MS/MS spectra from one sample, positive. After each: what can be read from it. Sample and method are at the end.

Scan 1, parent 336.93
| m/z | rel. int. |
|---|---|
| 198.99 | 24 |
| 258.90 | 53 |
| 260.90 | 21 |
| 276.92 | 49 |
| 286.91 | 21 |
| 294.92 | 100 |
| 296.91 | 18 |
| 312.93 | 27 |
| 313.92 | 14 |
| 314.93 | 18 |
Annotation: Likely inorganic or metal-containing ion. Eluted at 102 s.

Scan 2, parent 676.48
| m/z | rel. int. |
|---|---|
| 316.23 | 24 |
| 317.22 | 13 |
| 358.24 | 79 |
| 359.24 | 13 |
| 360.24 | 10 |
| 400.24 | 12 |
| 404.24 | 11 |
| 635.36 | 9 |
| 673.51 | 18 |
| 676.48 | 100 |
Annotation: Tentative composition C39H66NO8+. Eluted at 548 s.

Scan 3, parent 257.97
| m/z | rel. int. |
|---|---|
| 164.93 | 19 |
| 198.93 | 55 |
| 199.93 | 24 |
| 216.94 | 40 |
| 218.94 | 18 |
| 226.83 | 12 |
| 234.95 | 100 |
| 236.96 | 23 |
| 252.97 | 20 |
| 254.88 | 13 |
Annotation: Likely inorganic or metal-containing ion. Eluted at 745 s.

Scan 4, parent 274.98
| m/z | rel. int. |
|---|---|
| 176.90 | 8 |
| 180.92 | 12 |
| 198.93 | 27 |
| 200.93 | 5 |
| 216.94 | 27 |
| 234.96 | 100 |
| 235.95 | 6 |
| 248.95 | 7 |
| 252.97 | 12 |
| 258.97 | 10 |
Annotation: Likely inorganic or metal-containing ion. Eluted at 139 s.

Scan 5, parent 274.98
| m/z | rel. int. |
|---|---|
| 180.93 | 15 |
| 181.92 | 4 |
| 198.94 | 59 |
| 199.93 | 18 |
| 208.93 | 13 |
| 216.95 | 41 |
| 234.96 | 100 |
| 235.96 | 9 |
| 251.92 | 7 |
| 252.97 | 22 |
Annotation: Likely inorganic or metal-containing ion. Eluted at 112 s.

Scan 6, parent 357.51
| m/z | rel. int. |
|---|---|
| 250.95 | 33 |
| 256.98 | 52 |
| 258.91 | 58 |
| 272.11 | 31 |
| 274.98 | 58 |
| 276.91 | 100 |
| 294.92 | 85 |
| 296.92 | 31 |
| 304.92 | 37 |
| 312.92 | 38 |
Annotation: Likely inorganic or metal-containing ion. Eluted at 155 s.

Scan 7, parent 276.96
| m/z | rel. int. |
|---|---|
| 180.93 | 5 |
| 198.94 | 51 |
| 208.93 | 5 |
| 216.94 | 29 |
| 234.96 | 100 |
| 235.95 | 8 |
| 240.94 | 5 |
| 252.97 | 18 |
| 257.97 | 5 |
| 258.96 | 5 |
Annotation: Likely inorganic or metal-containing ion. Eluted at 777 s.

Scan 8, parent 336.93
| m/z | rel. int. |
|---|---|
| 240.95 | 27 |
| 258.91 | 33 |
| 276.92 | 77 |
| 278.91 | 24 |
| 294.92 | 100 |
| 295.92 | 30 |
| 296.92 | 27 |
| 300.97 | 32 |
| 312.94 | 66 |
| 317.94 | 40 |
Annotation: Likely inorganic or metal-containing ion. Eluted at 118 s.

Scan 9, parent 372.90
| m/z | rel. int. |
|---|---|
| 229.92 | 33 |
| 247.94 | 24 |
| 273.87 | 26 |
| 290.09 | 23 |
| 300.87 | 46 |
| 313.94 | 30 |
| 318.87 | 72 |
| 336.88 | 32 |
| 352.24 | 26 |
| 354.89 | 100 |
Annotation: Likely inorganic or metal-containing ion. Eluted at 199 s.

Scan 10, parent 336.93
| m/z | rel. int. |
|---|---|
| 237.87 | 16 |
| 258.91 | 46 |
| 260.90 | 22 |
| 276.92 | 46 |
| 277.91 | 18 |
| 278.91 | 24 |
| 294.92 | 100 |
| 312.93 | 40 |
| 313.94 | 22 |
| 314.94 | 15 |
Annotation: Likely inorganic or metal-containing ion. Eluted at 145 s.

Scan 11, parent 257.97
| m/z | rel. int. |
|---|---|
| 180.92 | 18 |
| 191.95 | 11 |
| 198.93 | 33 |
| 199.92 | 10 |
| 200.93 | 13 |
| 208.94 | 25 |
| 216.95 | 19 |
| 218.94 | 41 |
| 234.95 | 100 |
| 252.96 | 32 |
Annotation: Likely inorganic or metal-containing ion. Eluted at 750 s.

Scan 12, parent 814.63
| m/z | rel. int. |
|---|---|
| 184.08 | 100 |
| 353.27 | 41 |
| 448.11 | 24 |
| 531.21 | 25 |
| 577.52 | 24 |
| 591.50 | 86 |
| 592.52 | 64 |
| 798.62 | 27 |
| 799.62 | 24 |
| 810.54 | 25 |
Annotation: Tentative composition C46H89NO8P+. Eluted at 462 s.

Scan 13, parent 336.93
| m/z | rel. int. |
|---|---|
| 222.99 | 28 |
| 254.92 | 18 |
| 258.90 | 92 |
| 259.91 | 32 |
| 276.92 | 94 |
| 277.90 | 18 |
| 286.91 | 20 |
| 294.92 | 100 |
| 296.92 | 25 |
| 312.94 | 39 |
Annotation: Likely inorganic or metal-containing ion. Eluted at 770 s.

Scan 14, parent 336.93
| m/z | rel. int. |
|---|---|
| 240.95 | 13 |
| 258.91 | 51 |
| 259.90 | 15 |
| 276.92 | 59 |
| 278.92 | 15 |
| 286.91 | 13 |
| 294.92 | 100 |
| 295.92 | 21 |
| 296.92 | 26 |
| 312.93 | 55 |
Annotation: Likely inorganic or metal-containing ion. Eluted at 757 s.

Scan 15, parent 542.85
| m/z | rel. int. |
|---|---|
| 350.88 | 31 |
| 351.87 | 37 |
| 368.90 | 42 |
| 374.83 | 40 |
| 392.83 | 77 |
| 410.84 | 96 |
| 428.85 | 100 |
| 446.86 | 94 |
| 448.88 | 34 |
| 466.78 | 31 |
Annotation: Likely inorganic or metal-containing ion. Eluted at 109 s.

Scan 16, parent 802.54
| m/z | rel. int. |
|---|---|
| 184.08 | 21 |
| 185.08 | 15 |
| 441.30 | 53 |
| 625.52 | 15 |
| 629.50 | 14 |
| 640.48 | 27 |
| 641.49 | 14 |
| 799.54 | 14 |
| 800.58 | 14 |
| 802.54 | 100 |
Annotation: A weak lead: PC 38:7;O, C46H78NO9P, [M+H-H2O]+. Eluted at 500 s.

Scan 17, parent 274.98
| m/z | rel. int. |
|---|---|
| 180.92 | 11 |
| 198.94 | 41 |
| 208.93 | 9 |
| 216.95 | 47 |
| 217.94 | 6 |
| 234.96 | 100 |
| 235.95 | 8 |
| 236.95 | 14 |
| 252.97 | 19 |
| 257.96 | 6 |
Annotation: Likely inorganic or metal-containing ion. Eluted at 122 s.

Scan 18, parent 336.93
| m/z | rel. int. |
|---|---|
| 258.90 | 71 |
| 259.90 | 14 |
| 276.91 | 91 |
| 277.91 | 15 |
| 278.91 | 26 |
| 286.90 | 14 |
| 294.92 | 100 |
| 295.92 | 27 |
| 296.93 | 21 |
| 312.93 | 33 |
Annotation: Likely inorganic or metal-containing ion. Eluted at 768 s.

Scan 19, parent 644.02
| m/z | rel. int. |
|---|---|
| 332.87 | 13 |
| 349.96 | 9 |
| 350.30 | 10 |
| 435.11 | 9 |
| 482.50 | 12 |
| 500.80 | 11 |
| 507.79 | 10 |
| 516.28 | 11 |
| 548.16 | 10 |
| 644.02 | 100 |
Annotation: Likely inorganic or metal-containing ion. Eluted at 184 s.

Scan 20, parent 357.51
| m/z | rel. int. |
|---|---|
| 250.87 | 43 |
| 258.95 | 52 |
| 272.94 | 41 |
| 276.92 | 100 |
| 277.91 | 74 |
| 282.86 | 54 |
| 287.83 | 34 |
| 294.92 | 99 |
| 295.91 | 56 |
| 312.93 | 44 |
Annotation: Likely inorganic or metal-containing ion. Eluted at 763 s.

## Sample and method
Source: Cyanobacteria
Acquired on: microTOF LC
Preparation in this study: Crude extracts and 75% and 100% MeOH fractions after C8 chromatography; analysed by LC-MS on a microTOF LC instrument.
Method: microTOF LC
Material: culture extract
Setting: freshwater
Dataset: Freshwater Cyanobacteria Crudes and Fractions University of Hawaii at Manoa
MassIVE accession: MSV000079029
